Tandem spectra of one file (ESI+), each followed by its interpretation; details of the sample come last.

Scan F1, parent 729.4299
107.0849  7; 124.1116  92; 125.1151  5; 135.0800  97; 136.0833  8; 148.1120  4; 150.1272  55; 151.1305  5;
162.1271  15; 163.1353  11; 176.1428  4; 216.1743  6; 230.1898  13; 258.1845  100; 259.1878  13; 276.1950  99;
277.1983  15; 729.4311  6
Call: Main product ions: 276.1950 C17H26NO2+, 258.1845 C17H24NO+, 135.0800 C9H11O+. Ion formula probably C40H61N2O10+. Estimated probability 0.56. Elutes at 505 s.

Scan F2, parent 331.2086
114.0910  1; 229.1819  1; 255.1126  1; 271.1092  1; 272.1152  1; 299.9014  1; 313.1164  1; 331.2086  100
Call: The ion is C15H32NaO6+. Another ion of the same compound would help confirm this. Elutes at 488 s.

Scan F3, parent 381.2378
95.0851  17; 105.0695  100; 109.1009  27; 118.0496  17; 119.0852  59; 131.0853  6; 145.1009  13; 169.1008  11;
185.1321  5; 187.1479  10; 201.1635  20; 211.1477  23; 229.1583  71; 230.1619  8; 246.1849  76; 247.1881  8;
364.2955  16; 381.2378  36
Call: Ranked ion formulas (unconfirmed): C20H33N2O5+, score 0.52. Top candidate: [M+H]+ of C20H32N2O5. Assuming C20H33N2O5+: fragments: 246.1849 C16H24NO+, 229.1583 C16H21O+, 201.1635 C15H21+, 119.0852 C9H11+, 109.1009 C8H13+, 105.0695 C8H9+. Elutes at 495 s.

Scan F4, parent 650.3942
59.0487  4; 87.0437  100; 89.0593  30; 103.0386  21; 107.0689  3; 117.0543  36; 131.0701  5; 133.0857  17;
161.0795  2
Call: Assigned ions: 117.0543 C5H9O3+, 103.0386 C4H7O3+, 89.0593 C4H9O2+, 87.0437 C4H7O2+. [M+NH4]+ of C28H56O15, probably CC(=O)OCCOCCOCCOCCOCCOCCOCCOCCOCCOCCOCCOCCOCCO. Class: Carboxylic acids and derivatives. Estimated probability 0.72. Elutes at 501 s.
Possible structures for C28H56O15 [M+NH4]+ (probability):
- 0.72 CC(=O)OCCOCCOCCOCCOCCOCCOCCOCCOCCOCCOCCOCCOCCO
- 0.28 none of these

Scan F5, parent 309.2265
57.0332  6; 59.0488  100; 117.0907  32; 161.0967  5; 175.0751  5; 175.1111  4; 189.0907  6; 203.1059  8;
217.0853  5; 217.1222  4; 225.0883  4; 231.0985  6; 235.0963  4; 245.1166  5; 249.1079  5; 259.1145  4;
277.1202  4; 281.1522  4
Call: [M+H]+ of C15H32O6; best candidate, uncertain: PPG (5), CC(O)COC(C)COC(C)COC(C)COC(C)CO. A better scan would help confirm this. Estimated probability 0.56. Elutes at 490 s.
Possible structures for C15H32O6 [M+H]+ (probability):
- 0.56 PPG (5), CC(O)COC(C)COC(C)COC(C)COC(C)CO
- 0.05 CC(O)COC(C)COCC(C)OCC(C)OCC(C)O
- 0.39 none of these

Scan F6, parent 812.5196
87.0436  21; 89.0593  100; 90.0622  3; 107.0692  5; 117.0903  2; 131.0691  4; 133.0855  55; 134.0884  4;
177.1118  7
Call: Main product ions: 177.1118 C8H17O4+, 133.0855 C6H13O3+, 89.0593 C4H9O2+, 87.0436 C4H7O2+. Ion C36H78NO18+, likely [M+NH4]+ of C36H74O18; structure open. Estimated probability 0.89. Elutes at 497 s.
Possible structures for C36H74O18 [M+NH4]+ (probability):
- 0.30 CCC(COCCOCCOCCOCCOCCO)(COCCOCCOCCOCCOCCO)COCCOCCOCCOCCOCCO
- 0.05 CCC(COCCOCCOCCOCCO)(COCCOCCOCCOCCO)COCCOCCOCCOCCOCCOCCOCCO (in silico)
- 0.04 CCC(CO)(COCCOCCOCCOCCOCCOCCOCCO)COCCOCCOCCOCCOCCOCCOCCOCCO (in silico)
- 0.61 none of these

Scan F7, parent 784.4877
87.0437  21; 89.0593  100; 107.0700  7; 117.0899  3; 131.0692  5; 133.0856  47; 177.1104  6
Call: Fragment formulas: 133.0856 C6H13O3+, 107.0700 C4H11O3+, 89.0593 C4H9O2+, 87.0437 C4H7O2+. [M+NH4]+ of C34H70O18, probably HO-PEG17-OH, OCCOCCOCCOCCOCCOCCOCCOCCOCCOCCOCCOCCOCCOCCOCCOCCOCCO. Estimated probability 0.87. Elutes at 490 s.
Possible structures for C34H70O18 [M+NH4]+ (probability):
- 0.87 HO-PEG17-OH, OCCOCCOCCOCCOCCOCCOCCOCCOCCOCCOCCOCCOCCOCCOCCOCCOCCO
- 0.13 none of these

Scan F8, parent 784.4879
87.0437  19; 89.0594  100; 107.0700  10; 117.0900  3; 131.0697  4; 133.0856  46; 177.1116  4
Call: Assigned ions: 133.0856 C6H13O3+, 89.0594 C4H9O2+, 87.0437 C4H7O2+. [M+NH4]+ of C34H70O18, probably HO-PEG17-OH, OCCOCCOCCOCCOCCOCCOCCOCCOCCOCCOCCOCCOCCOCCOCCOCCOCCO. Class: Organooxygen compounds. Estimated probability 0.87. Elutes at 491 s.
Possible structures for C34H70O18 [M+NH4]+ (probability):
- 0.87 HO-PEG17-OH, OCCOCCOCCOCCOCCOCCOCCOCCOCCOCCOCCOCCOCCOCCOCCOCCOCCO
- 0.13 none of these

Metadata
Source given for the study: environmental samples
Mass spectrometer: Q Exactive
Preparation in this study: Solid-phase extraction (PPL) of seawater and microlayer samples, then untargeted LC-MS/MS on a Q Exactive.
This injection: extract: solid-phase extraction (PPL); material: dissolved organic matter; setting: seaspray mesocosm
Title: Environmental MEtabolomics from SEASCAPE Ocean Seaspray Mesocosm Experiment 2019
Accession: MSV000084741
